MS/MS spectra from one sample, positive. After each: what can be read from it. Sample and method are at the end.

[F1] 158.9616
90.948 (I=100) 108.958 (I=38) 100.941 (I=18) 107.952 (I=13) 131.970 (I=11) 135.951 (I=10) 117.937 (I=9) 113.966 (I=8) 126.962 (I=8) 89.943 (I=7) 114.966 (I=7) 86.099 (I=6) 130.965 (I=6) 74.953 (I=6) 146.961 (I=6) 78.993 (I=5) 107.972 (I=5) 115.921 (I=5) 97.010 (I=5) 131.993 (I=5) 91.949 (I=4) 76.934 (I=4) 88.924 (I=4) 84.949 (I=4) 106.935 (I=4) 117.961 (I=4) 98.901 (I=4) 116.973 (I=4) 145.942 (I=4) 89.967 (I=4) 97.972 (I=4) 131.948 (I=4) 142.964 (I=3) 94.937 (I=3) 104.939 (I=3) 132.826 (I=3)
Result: Reads as inorganic or metal-containing ion. (p = 0.80). tR 391 s.

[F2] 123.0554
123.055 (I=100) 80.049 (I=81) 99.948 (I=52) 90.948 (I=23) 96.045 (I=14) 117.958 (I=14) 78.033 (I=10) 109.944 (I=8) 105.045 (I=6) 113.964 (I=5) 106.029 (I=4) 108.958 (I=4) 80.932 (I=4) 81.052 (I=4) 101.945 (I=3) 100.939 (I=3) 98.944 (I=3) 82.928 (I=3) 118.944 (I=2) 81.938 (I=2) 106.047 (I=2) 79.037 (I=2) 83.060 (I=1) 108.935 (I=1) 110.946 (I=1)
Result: [M+H]+ of C6H6N2O, probably Nicotinamide, NC(=O)c1cccnc1. Class: Pyridines and derivatives. A better scan would help confirm this. (p = 0.87). tR 387 s.
Structure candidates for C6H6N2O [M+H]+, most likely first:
- 0.87 Nicotinamide, NC(=O)c1cccnc1
- 0.13 other
Fragment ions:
- 123.055 precursor
- 106.029 C6H4NO+ (NH3 lost)
- 105.045 C6H5N2+ (H2O lost)
- 96.045 C5H6NO+ (HCN lost)
- 80.049 C5H6N+ (HNCO lost)
- 78.033 C5H4N+ (CH3NO lost)

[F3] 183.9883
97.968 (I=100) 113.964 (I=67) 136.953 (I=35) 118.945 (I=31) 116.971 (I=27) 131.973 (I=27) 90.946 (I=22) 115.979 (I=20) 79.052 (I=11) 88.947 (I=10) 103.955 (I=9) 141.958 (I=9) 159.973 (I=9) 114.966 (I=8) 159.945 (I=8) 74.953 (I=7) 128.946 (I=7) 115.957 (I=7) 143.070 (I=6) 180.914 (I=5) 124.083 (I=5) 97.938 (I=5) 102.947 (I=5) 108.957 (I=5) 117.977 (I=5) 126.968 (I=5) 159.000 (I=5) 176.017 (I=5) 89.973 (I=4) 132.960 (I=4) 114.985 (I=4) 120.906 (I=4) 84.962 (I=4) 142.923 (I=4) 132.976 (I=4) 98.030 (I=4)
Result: Reads as inorganic or metal-containing ion. (p = 0.80). tR 398 s.

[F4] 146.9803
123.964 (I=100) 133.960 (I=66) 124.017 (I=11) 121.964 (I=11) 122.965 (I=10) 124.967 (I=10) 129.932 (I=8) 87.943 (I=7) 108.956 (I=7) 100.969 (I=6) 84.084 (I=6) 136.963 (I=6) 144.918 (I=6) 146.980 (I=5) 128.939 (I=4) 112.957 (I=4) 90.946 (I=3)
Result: Reads as inorganic or metal-containing ion. A better scan would help confirm this. (p = 0.78). tR 393 s.

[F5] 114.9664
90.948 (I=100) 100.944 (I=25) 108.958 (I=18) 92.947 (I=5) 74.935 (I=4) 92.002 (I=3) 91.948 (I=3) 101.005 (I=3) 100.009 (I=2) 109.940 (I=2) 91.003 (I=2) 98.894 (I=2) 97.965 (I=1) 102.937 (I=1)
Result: Reads as inorganic or metal-containing ion. (p = 0.80). tR 396 s.

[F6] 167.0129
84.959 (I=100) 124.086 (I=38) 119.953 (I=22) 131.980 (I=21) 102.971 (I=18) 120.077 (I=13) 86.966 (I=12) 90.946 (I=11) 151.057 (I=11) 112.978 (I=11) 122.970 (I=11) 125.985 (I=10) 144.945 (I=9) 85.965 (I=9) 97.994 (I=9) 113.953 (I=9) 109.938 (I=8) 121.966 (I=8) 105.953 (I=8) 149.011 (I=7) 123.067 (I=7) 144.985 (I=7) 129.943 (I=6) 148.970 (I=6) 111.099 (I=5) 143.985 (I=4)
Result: Probably not a sample metabolite as such: calcium adduct ion, CaC5H7N2O2+. A better scan would help confirm this. (p = 0.87). tR 397 s.

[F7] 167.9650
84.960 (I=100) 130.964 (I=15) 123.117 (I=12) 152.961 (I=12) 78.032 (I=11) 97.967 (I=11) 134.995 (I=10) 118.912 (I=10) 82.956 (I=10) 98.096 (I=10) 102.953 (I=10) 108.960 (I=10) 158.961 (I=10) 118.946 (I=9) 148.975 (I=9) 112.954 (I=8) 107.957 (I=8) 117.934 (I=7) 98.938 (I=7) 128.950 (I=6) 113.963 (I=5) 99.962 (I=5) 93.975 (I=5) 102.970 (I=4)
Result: Reads as inorganic or metal-containing ion. A better scan would help confirm this. (p = 0.78). tR 391 s.

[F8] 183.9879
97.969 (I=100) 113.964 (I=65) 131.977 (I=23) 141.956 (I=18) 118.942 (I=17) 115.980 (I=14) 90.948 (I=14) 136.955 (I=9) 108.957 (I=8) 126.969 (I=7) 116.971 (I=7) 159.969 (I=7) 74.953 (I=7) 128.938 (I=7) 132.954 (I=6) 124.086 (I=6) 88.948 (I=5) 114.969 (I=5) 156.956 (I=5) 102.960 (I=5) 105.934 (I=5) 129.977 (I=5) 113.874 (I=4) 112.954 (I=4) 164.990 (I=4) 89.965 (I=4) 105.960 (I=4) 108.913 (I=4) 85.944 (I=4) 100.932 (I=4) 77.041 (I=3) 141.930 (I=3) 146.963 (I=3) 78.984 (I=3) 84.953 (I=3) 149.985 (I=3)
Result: Reads as inorganic or metal-containing ion. (p = 0.80). tR 395 s.

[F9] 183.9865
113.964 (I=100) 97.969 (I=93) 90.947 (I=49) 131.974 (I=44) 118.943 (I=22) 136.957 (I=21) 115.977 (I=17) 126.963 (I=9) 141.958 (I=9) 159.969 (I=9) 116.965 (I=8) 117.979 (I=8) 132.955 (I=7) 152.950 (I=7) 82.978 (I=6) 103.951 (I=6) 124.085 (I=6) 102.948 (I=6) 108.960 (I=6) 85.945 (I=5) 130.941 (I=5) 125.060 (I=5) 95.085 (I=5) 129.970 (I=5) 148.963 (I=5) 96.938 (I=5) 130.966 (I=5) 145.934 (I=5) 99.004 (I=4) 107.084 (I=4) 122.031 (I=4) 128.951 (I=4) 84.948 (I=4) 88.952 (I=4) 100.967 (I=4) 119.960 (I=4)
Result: Reads as inorganic or metal-containing ion. (p = 0.80). tR 397 s.

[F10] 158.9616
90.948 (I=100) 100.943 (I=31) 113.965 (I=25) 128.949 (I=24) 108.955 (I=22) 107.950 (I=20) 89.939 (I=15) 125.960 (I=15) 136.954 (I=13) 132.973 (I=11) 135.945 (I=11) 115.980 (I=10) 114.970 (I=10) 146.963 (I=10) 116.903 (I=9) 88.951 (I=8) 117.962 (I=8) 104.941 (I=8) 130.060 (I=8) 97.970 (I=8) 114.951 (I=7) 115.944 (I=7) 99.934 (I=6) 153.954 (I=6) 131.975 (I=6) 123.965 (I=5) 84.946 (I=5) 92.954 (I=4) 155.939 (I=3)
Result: Reads as inorganic or metal-containing ion. (p = 0.80). tR 393 s.

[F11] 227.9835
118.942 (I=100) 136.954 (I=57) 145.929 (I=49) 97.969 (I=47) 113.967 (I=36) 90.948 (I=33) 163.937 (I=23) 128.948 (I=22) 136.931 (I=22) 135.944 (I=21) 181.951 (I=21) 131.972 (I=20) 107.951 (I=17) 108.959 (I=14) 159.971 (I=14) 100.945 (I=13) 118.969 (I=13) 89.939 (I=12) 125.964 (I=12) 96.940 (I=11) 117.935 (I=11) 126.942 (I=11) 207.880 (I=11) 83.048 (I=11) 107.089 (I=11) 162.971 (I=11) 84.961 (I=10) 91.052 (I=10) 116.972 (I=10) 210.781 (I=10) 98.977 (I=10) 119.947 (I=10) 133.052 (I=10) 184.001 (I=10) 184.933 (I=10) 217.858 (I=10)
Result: Reads as inorganic or metal-containing ion. A better scan would help confirm this. (p = 0.78). tR 395 s.

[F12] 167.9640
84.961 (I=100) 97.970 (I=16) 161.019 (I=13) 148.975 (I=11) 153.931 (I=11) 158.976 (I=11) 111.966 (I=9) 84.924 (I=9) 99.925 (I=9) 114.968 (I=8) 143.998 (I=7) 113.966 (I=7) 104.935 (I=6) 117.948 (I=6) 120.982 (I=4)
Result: Reads as inorganic or metal-containing ion. A better scan would help confirm this. (p = 0.78). tR 394 s.

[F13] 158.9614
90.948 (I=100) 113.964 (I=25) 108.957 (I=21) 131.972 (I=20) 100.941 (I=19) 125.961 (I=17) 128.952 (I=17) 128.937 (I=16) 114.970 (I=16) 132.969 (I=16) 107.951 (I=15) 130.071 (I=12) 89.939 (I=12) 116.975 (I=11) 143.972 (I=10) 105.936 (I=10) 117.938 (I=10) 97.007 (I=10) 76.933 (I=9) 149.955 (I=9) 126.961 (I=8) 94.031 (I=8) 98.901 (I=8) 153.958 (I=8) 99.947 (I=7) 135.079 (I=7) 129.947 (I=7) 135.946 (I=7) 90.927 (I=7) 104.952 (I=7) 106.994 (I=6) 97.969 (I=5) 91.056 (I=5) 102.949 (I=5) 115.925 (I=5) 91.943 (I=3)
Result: Reads as inorganic or metal-containing ion. A better scan would help confirm this. (p = 0.78). tR 389 s.

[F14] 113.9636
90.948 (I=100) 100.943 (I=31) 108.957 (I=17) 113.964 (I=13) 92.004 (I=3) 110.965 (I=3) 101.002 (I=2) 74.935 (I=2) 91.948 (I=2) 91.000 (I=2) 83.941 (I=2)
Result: Reads as inorganic or metal-containing ion. (p = 0.80). tR 394 s.

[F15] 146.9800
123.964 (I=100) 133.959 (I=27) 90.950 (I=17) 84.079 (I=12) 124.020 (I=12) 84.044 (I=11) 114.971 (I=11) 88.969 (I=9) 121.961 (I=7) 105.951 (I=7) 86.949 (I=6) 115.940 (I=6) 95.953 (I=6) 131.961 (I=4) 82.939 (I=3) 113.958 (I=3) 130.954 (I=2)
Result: Reads as inorganic or metal-containing ion. A better scan would help confirm this. (p = 0.78). tR 394 s.

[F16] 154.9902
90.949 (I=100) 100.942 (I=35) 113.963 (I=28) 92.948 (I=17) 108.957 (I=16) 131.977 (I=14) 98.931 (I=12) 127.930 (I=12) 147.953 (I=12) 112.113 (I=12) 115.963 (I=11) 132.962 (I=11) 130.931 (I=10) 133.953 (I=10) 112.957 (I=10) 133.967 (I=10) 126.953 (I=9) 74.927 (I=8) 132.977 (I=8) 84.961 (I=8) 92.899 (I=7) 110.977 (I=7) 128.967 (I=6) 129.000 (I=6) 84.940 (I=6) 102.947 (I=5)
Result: Reads as inorganic or metal-containing ion. A better scan would help confirm this. (p = 0.58). tR 388 s.

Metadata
Source: Mus musculus
Mass spectrometer: maXis
Health: uninfected control
Material: heart tissue
Study: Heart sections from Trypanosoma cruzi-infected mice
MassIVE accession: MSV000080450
